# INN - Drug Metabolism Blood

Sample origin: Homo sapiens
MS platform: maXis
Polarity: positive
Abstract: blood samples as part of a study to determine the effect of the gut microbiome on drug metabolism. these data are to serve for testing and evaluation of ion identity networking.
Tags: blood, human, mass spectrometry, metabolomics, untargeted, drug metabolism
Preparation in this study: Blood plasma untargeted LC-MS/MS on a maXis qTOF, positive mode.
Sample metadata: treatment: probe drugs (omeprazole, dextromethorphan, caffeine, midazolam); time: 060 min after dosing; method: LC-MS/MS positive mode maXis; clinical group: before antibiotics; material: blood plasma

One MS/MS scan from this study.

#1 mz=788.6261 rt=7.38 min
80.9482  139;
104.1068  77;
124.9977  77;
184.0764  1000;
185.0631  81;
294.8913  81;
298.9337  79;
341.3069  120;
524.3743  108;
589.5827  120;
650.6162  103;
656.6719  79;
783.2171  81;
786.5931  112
Ion C44H87NO8P+, likely [M+H]+ of C44H86NO8P; structure open. A better scan would help confirm this.
Peak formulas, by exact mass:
- 104.1068 C5H14NO+
- 184.0764 C12H10NO+
- 341.3069 C21H41O3+
- 524.3743 C26H55NO7P+
